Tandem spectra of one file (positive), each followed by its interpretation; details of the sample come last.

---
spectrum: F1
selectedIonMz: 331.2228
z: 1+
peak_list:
  331.223: 68  # C16H31N2O5+ precursor
  268.190: 24  # C15H26NO3+ (CH5NO2 lost)
  167.070: 23  # C9H11O3+
  153.056: 6
  151.039: 12  # C8H7O3+
  146.029: 10
  139.041: 10
  137.060: 21  # C8H9O2+
  131.091: 7
  130.086: 100  # C6H12NO2+
  116.072: 9
  86.097: 7  # C5H12N+
  84.081: 98  # C5H10N+
  70.066: 7  # C4H8N+
Call: Best ion formula, uncertain: C16H31N2O5+. It comes off at 1.0 min.

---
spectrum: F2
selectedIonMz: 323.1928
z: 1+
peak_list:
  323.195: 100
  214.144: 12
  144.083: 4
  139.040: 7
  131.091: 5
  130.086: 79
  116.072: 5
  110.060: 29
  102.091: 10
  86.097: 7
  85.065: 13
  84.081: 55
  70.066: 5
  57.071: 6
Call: Ranked ion formulas (unconfirmed): C12H27N4O6+, score 0.14. By mass alone: 116.072 C5H10NO2+, 86.097 C5H12N+, 84.081 C5H10N+, 70.066 C4H8N+, 57.071 C4H9+. It comes off at 1.0 min.

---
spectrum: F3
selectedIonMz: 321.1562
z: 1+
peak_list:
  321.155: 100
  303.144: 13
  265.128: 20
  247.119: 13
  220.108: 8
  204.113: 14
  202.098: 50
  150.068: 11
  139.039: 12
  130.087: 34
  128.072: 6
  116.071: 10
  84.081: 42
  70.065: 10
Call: Ranked ion formulas (unconfirmed): C15H21N4O4+, score 0.22. By mass alone: 116.071 C5H10NO2+, 84.081 C5H10N+, 70.065 C4H8N+. It comes off at 1.1 min.

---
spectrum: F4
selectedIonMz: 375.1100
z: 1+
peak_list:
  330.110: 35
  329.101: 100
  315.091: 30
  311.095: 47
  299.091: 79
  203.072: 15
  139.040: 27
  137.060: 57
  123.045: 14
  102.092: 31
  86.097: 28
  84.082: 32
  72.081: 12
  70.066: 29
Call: Losses from the precursor: C2H4O2 to 315.091, CH2O2 + H2O to 311.095. By mass alone: 123.045 C7H7O2+, 102.092 C5H12NO+, 86.097 C5H12N+, 84.082 C5H10N+, 72.081 C4H10N+, 70.066 C4H8N+. It comes off at 1.1 min.

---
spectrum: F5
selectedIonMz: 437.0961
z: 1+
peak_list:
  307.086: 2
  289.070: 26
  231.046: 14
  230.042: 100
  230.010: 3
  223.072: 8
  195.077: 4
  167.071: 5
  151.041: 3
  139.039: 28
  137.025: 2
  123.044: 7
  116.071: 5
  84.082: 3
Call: Ranked ion formulas (unconfirmed): C15H22N2O11P+, score 0.30. It comes off at 1.4 min.

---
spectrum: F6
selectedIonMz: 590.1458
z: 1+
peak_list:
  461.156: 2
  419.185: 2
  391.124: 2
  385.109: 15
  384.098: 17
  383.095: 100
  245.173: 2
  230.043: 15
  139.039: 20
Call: Ranked ion formulas (unconfirmed): C22H28N3O16+, score 0.17. It comes off at 1.4 min.

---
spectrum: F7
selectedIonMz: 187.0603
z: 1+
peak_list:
  181.954: 10
  163.940: 16
  156.037: 10
  155.034: 100  # C7H7O4+ (CH4O lost)
  142.123: 8
  141.055: 20  # C7H9O3+ (CH2O2 lost)
  129.091: 19
  128.951: 8
  127.039: 48  # C6H7O3+ (C2H4O2 lost)
  123.945: 11
  115.112: 11
  105.935: 8
  74.024: 21
  55.935: 11
Call: Likely formula C8H10O5 ([M+H]+, ion C8H11O5+). It comes off at 1.4 min.

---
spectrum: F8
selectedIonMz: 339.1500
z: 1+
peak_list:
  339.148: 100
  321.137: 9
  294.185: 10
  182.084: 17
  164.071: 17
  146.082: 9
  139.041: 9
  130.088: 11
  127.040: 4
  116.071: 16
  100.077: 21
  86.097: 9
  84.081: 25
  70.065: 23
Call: By mass alone: 116.071 C5H10NO2+, 100.077 C5H10NO+, 86.097 C5H12N+, 84.081 C5H10N+, 70.065 C4H8N+. It comes off at 1.5 min.

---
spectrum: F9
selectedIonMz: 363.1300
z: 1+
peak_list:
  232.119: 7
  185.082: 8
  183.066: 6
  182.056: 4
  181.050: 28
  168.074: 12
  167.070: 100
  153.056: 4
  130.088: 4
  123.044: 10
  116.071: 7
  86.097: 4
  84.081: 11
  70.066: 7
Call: Ranked ion formulas (unconfirmed): C16H19N4O6+, score 0.36. By mass alone: 116.071 C5H10NO2+, 84.081 C5H10N+, 70.066 C4H8N+. It comes off at 1.5 min.

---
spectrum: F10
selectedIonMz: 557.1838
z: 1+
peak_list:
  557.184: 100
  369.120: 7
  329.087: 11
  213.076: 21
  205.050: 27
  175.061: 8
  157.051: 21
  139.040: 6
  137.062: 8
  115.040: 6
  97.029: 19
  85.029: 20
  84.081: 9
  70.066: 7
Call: By mass alone: 115.040 C5H7O3+, 97.029 C5H5O2+, 85.029 C4H5O2+, 84.081 C5H10N+, 70.066 C4H8N+. It comes off at 1.5 min.

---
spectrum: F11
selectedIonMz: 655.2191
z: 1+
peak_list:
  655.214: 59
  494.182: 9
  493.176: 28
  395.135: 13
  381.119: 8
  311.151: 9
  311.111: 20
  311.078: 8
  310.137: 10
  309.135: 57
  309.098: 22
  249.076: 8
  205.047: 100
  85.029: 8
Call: By mass alone: 85.029 C4H5O2+. It comes off at 1.6 min.

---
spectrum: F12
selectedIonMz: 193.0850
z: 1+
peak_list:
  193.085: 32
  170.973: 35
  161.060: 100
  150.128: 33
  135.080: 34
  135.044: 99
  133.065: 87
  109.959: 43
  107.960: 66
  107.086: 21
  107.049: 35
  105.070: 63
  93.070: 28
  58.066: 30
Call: Losses from the precursor: CH4O to 161.060, C2H4O2 to 133.065, C3H2O3 to 107.086. By mass alone: 107.086 C8H11+, 105.070 C8H9+, 93.070 C7H9+, 58.066 C3H8N+. It comes off at 1.6 min.

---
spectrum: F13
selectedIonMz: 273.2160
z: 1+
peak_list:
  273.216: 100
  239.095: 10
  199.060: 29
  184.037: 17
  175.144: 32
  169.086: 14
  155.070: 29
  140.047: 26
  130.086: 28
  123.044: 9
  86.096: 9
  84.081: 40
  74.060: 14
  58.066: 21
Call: By mass alone: 86.096 C5H12N+, 84.081 C5H10N+, 74.060 C3H8NO+, 58.066 C3H8N+. It comes off at 1.6 min.

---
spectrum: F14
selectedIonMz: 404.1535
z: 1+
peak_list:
  226.083: 6
  225.075: 29  # C11H13O5+
  209.120: 5
  208.069: 15
  207.065: 100  # C11H11O4+
  181.052: 5
  175.039: 22  # C10H7O3+
  147.044: 8  # C9H7O2+
  127.040: 5
  116.070: 8
  97.029: 5  # C5H5O2+
  85.028: 13  # C4H5O2+
  84.082: 10
  70.065: 8
Call: Tentatively Sinapic acid O-glucoside, COc1cc(C=CC(=O)O)cc(OC)c1OC1OC(CO)C(O)C(O)C1O or a related isomer (C17H22O10, [M+NH4]+). Likely class: Organooxygen compounds. It comes off at 1.7 min.
Ranked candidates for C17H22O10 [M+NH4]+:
- Sinapic acid O-glucoside, COc1cc(C=CC(=O)O)cc(OC)c1OC1OC(CO)C(O)C(O)C1O 0.44
- Sinapoylhexoside, COc1cc(C=CC(=O)OC2OC(CO)C(O)C(O)C2O)cc(OC)c1O 0.40
- not listed 0.16

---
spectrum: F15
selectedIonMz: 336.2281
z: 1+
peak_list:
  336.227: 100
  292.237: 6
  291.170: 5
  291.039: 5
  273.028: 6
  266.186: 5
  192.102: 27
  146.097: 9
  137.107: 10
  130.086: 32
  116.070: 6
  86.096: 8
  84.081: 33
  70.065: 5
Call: Ranked ion formulas (unconfirmed): C18H30N3O3+, score 0.40. Losses from the precursor: CO2 to 292.237, C2H7N to 291.170. By mass alone: 146.097 C10H12N+, 137.107 C8H13N2+, 116.070 C5H10NO2+, 86.096 C5H12N+, 84.081 C5H10N+, 70.065 C4H8N+. It comes off at 1.8 min.

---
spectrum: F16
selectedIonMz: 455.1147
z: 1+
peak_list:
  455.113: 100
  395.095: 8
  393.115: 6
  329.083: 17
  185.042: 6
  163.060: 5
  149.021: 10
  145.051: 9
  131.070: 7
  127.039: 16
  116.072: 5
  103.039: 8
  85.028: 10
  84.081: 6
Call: Ranked ion formulas (unconfirmed): C16H27N2O9S2+, score 0.10. Losses from the precursor: C2H4O2 to 395.095. By mass alone: 116.072 C5H10NO2+, 103.039 C4H7O3+, 85.028 C4H5O2+, 84.081 C5H10N+. It comes off at 1.8 min.

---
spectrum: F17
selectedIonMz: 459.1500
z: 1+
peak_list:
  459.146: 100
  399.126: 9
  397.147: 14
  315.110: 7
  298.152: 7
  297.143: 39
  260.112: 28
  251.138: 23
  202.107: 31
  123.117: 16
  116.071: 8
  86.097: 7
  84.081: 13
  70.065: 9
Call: By mass alone: 123.117 C9H15+, 116.071 C5H10NO2+, 86.097 C5H12N+, 84.081 C5H10N+, 70.065 C4H8N+. It comes off at 1.8 min.

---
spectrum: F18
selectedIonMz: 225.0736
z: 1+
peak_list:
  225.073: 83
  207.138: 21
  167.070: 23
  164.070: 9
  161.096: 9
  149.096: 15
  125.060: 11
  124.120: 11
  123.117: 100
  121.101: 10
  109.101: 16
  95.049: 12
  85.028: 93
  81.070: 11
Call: By mass alone: 85.028 C4H5O2+, 81.070 C6H9+. It comes off at 1.8 min.

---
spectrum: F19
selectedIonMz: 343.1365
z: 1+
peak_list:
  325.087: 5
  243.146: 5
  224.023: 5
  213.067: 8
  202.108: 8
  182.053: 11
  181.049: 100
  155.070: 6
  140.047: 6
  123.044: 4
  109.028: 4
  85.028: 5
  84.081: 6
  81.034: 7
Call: By mass alone: 84.081 C5H10N+. It comes off at 1.9 min.

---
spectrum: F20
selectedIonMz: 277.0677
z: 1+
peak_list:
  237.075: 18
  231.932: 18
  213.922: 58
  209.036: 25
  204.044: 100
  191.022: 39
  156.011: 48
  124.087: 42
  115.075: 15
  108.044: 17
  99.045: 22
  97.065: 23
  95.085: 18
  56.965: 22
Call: By mass alone: 99.045 C5H7O2+, 95.085 C7H11+. It comes off at 2.2 min.

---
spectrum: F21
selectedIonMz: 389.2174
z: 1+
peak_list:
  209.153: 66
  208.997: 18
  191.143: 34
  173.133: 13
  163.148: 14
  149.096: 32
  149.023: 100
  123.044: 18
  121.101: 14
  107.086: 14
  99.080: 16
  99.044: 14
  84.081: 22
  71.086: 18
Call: Losses from the precursor: C6H12O6 to 209.153. By mass alone: 173.133 C13H17+, 163.148 C12H19+, 121.101 C9H13+, 107.086 C8H11+, 84.081 C5H10N+, 71.086 C5H11+. It comes off at 2.2 min.

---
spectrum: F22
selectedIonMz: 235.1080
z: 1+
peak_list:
  235.108: 100  # C12H15N2O3+ precursor
  219.101: 7
  218.104: 11  # C12H14N2O2+•
  217.097: 66  # C12H13N2O2+ (H2O lost)
  217.068: 2
  213.923: 12
  201.923: 3
  192.085: 5
  191.082: 48  # C10H11N2O2+ (C2H4O lost)
  189.103: 11  # C11H13N2O+ (CH2O2 lost)
  183.912: 3
  175.075: 3  # C11H11O2+ (CH4N2O lost)
  147.091: 11  # C9H11N2+ (C3H4O3 lost)
  55.935: 3
Call: Likely formula C12H14N2O3 ([M+H]+, ion C12H15N2O3+). It comes off at 2.3 min.

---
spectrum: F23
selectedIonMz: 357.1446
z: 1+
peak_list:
  357.146: 100  # C19H21N2O5+ precursor
  339.139: 6
  327.085: 13
  227.086: 6  # C18H11+
  224.024: 7
  181.050: 13  # C9H9O4+
  162.067: 13  # C10H10O2+•
  161.060: 12  # C10H9O2+
  137.060: 12  # C8H9O2+
  131.051: 7
  109.065: 7  # C7H9O+
  99.044: 7  # C5H7O2+
  86.096: 8  # C5H12N+
  84.081: 7  # C5H10N+
Call: Best ion formula, uncertain: C19H21N2O5+. It comes off at 2.4 min.

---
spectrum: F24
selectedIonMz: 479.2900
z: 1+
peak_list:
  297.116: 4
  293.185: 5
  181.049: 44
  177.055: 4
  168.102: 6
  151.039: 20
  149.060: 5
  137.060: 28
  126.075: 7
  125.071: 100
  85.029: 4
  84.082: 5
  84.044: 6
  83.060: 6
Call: Ranked ion formulas (unconfirmed): C29H39N2O4+, score 0.34. By mass alone: 84.082 C5H10N+, 84.044 C4H6NO+, 83.060 C4H7N2+. It comes off at 2.5 min.

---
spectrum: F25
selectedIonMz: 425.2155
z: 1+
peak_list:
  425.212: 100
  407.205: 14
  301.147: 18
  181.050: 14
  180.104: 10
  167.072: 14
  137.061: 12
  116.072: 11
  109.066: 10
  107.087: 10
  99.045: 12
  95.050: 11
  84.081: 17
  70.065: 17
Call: Losses from the precursor: H2O to 407.205. By mass alone: 116.072 C5H10NO2+, 107.087 C8H11+, 99.045 C5H7O2+, 95.050 C6H7O+, 84.081 C5H10N+, 70.065 C4H8N+. It comes off at 2.5 min.

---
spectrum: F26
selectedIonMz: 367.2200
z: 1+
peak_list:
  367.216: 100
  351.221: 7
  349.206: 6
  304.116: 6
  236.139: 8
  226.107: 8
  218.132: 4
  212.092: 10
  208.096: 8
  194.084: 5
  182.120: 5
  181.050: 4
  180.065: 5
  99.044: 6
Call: Ranked ion formulas (unconfirmed): C19H31N2O5+, score 0.15. It comes off at 2.6 min.

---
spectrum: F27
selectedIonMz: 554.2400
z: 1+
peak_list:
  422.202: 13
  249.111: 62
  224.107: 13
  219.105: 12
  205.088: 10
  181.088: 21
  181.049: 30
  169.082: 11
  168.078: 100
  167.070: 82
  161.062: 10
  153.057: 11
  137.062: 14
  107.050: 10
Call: By mass alone: 107.050 C7H7O+. It comes off at 2.6 min.

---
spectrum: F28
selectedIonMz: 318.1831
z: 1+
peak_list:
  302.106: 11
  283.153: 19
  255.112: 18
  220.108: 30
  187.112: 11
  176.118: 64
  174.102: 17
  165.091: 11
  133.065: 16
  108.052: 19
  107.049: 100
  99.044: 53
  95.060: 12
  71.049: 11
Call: Ranked ion formulas (unconfirmed): C17H24N3O3+, score 0.11. By mass alone: 95.060 C5H7N2+. It comes off at 2.7 min.

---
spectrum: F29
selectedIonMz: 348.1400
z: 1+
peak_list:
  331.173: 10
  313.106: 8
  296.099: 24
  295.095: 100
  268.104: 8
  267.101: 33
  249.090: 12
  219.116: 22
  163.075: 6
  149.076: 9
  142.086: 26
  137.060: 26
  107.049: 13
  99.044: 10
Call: Ranked ion formulas (unconfirmed): C11H27NO9P+, score 0.09. It comes off at 2.8 min.

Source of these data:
Source: Homo sapiens
Acquired on: Q Exactive
Preparation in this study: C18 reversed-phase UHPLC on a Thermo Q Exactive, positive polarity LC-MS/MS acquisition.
Material: feces
Method: C18 RP-UHPLC, positive mode, Q Exactive
Study: ONR HumanStudy
Keywords: Sleep
